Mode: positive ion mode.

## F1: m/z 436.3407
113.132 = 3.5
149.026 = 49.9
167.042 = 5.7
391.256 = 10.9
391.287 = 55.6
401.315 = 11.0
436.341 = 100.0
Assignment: Ion formula C26H46NO4+; adduct and structure open. This scan alone may not settle the call. Eluted at 3.9 min.

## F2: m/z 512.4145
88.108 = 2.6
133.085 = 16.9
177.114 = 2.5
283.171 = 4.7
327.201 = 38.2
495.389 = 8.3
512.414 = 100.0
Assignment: Likely formula C26H54O8 ([M+NH4]+, ion C26H58NO8+). Likely class: Organooxygen compounds. This scan alone may not settle the call. (p = 0.92). Eluted at 2.5 min.
Candidates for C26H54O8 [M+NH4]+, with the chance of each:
0.35 Dodecylheptaglycol, CCCCCCCCCCCCOCCOCCOCCOCCOCCOCCOCCO
0.65 none of these
Fragment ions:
512.414: C26H58NO8+ (precursor)
495.389: C26H55O8+ (loss of NH3)
327.201: C14H31O8+

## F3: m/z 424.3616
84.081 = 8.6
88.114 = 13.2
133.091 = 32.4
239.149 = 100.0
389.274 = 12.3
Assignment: [M+NH4]+ of C22H46O6; a weak lead is Laureth-5, CCCCCCCCCCCCOCCOCCOCCOCCOCCO or something close to it. (p = 0.52). Eluted at 4.0 min.
Candidates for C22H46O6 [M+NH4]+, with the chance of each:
0.52 Laureth-5, CCCCCCCCCCCCOCCOCCOCCOCCOCCO
0.48 none of these
Fragment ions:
239.149: C10H23O6+

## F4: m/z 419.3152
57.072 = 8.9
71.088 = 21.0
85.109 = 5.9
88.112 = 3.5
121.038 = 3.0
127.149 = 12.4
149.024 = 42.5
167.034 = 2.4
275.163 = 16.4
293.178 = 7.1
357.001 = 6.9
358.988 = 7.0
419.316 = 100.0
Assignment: Ion formula C26H43O4+; adduct and structure open. This scan alone may not settle the call. (p = 0.96). Eluted at 4.6 min.
Candidates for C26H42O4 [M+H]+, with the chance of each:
0.06 bis(2,6-dimethylheptan-2-yl) benzene-1,2-dicarboxylate, CC(C)CCCC(C)(C)OC(=O)c1ccccc1C(=O)OC(C)(C)CCCC(C)C
0.04 bis(3,4,4-trimethylhexyl) benzene-1,2-dicarboxylate, CCC(C)(C)C(C)CCOC(=O)c1ccccc1C(=O)OCCC(C)C(C)(C)CC
0.03 bis(4,6-dimethylheptan-2-yl) benzene-1,2-dicarboxylate, CC(C)CC(C)CC(C)OC(=O)c1ccccc1C(=O)OC(C)CC(C)CC(C)C
0.03 Di(2-nonyl) phthalate, CCCCCCCC(C)OC(=O)c1ccccc1C(=O)OC(C)CCCCCCC
0.03 Di(2,6-dimethyl-4-heptyl) phthalate, CC(C)CC(CC(C)C)OC(=O)c1ccccc1C(=O)OC(CC(C)C)CC(C)C
0.81 none of these
Fragment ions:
419.316: C26H43O4+ (precursor)
275.163: C17H23O3+
167.034: C8H7O4+
149.024: C8H5O3+
127.149: C9H19+

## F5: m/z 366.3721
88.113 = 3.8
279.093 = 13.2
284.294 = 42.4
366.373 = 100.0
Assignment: [M+H]+ of C24H47NO; a weak lead is N-cyclohexyloctadecanamide, CCCCCCCCCCCCCCCCCC(=O)NC1CCCCC1 or something close to it. (p = 0.51). Eluted at 5.1 min.
Candidates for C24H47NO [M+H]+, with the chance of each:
0.51 N-cyclohexyloctadecanamide, CCCCCCCCCCCCCCCCCC(=O)NC1CCCCC1
0.05 amylamine-C19:1, CCCCCCCCC=CCCCCCCCCC(=O)NCCCCC
0.44 none of these
Fragment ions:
366.373: C24H48NO+ (precursor)
284.294: C18H38NO+ (loss of C6H10)

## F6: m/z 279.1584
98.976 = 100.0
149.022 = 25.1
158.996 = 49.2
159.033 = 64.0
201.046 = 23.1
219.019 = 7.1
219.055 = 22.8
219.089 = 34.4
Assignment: Reads as calcium adduct ion (CaC10H27N2O4+). (p = 0.73). Eluted at 3.5 min.

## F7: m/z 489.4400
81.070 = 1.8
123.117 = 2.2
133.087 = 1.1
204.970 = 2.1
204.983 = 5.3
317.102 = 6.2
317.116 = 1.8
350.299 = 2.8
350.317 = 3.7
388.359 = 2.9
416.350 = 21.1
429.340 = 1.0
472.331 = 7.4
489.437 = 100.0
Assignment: Fragments with one fitting formula: 133.087 C6H13O3+, 123.117 C9H15+, 81.070 C6H9+. Formula: undetermined. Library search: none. Eluted at 4.4 min.

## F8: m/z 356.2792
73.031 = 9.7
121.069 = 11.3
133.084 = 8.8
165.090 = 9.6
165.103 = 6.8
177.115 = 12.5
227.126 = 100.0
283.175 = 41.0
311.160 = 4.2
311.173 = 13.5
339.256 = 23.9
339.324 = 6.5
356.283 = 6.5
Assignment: Tentative composition C20H38NO4+. This scan alone may not settle the call. Eluted at 2.6 min.

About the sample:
Run details: run type: pooled QC; method: QTOF positive mode
Study: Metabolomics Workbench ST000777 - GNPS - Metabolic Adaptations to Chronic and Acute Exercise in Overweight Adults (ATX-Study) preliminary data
Keywords: Metabolomics Workbench, ST000777, MS analysis
